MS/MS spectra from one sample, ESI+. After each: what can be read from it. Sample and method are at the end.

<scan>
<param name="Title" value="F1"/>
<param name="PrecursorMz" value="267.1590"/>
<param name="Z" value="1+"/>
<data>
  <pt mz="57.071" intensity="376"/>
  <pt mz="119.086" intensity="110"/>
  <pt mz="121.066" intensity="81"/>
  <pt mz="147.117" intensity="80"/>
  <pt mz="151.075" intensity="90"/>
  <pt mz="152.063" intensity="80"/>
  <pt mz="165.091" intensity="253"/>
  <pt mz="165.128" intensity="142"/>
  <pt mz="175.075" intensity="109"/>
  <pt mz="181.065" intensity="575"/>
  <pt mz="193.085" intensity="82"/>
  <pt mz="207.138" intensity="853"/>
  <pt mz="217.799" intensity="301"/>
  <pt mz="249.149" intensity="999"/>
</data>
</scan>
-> Likely formula C15H22O4 ([M+H]+, ion C15H23O4+). RT 7.4 min.
Peaks:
- 57.071: C4H9+
- 119.086: C9H11+
- 121.066: C8H9O+
- 147.117: C11H15+
- 151.075: C9H11O2+
- 165.091: C10H13O2+
- 165.128: C11H17O+
- 193.085: C11H13O3+ (loss of C4H10O)
- 207.138: C13H19O2+ (loss of C2H4O2)
- 249.149: C15H21O3+ (loss of H2O)

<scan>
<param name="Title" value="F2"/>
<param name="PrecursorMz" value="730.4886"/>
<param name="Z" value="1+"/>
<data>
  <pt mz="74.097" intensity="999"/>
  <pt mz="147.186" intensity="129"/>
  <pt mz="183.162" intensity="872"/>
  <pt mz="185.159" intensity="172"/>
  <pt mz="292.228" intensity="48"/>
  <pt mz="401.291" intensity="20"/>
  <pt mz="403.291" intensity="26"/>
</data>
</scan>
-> Formula candidates: C42H68NO9+ (score 0.63, explains 64%). If right, neutral C42H67NO9, [M+H]+. If C42H68NO9+: fragment formulas: 292.228 C18H30NO2+, 74.097 C4H12N+. RT 7.3 min.

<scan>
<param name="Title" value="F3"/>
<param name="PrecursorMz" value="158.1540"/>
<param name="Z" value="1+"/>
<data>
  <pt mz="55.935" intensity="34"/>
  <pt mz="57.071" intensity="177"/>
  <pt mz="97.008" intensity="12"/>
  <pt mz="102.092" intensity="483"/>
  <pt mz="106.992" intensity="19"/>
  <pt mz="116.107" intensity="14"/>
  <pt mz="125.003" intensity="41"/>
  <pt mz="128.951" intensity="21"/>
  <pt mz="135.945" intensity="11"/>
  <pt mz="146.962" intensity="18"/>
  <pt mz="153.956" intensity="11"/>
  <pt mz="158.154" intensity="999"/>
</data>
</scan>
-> The ion is C9H20NO+. A better scan would help confirm this. RT 7.3 min.
Peaks:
- 57.071: C4H9+
- 102.092: C5H12NO+ (loss of C4H8)
- 158.154: C9H20NO+ precursor

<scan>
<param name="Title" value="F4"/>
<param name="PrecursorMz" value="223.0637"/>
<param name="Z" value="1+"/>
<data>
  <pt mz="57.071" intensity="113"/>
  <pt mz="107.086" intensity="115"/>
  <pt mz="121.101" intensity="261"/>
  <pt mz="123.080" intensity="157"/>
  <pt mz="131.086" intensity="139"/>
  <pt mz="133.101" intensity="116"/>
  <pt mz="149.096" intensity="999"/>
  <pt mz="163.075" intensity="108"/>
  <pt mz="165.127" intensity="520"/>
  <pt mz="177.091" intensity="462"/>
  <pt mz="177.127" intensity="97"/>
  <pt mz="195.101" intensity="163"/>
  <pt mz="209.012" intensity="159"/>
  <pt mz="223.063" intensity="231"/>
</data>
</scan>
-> By mass alone: 131.086 C10H11+, 107.086 C8H11+. RT 7.3 min.

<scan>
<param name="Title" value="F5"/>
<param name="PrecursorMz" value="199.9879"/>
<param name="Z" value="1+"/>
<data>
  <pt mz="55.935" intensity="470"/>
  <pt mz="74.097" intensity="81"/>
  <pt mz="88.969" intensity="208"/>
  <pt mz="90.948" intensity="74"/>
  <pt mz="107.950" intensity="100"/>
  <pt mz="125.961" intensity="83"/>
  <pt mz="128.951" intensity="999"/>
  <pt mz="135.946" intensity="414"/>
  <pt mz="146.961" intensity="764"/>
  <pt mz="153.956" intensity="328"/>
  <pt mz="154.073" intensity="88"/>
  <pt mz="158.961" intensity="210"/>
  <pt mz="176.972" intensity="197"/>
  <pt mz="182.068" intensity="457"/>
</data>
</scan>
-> Likely inorganic or metal-containing ion. RT 7.3 min.

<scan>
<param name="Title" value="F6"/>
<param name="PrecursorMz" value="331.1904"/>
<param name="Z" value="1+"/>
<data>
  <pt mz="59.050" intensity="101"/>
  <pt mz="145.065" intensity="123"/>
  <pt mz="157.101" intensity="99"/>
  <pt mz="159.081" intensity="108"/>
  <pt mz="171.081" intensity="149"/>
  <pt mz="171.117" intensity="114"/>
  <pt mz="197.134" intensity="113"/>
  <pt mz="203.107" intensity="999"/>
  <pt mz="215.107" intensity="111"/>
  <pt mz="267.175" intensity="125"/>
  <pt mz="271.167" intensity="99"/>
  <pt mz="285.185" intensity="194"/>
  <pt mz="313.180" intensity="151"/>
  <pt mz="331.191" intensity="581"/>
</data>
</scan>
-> Tentatively 15-Hydroxy-7-oxodehydroabietic acid, CC(C)(O)c1ccc2c(c1)C(=O)CC1C(C)(C(=O)O)CCCC21C or a related isomer (C20H26O4, [M+H]+). RT 7.4 min.
Possible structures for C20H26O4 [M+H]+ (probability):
- 15-Hydroxy-7-oxodehydroabietic acid, CC(C)(O)c1ccc2c(c1)C(=O)CC1C(C)(C(=O)O)CCCC21C, p=0.43
- CC(CO)c1ccc2c(c1)C(=O)CC1C(C)(C(=O)O)CCCC21C (in silico), p=0.06
- not listed, p=0.51
Peaks:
- 59.050: C3H7O+
- 145.065: C10H9O+
- 157.101: C12H13+
- 159.081: C11H11O+
- 171.081: C12H11O+
- 171.117: C13H15+
- 197.134: C15H17+
- 203.107: C13H15O2+
- 215.107: C14H15O2+
- 267.175: C19H23O+ (loss of CH2O2 + H2O)
- 285.185: C19H25O2+ (loss of CH2O2)
- 313.180: C20H25O3+ (loss of H2O)
- 331.191: C20H27O4+ precursor

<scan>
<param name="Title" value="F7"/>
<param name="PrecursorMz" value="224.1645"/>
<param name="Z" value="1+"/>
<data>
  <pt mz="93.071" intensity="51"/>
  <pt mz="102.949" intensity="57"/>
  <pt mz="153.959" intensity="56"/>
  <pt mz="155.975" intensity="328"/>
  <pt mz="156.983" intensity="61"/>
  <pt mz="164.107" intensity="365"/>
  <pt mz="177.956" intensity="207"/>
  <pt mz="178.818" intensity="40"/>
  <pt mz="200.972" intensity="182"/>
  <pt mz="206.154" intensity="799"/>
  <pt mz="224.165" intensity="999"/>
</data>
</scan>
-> Likely formula C13H21NO2 ([M+H]+, ion C13H22NO2+). A better scan would help confirm this. RT 7.3 min.
Possible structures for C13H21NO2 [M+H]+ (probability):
- CC(C)C=C1CC(C)(O)C2CCCN2C1=O, p=0.19
- not listed, p=0.81
Peaks:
- 93.071: C7H9+
- 164.107: C10H14NO+ (loss of C3H8O)
- 206.154: C13H20NO+ (loss of H2O)
- 224.165: C13H22NO2+ precursor

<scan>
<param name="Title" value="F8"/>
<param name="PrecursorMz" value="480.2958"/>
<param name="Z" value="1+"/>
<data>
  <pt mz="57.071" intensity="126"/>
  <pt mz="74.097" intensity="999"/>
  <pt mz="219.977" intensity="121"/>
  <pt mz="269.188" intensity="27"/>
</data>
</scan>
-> Best ion formula, uncertain: C26H42NO7+. Another ion of the same compound would help confirm this. RT 7.4 min.
Peaks:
- 57.071: C4H9+
- 74.097: C4H12N+

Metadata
Source given for the study: environmental samples
Instrument: Q Exactive
Sample: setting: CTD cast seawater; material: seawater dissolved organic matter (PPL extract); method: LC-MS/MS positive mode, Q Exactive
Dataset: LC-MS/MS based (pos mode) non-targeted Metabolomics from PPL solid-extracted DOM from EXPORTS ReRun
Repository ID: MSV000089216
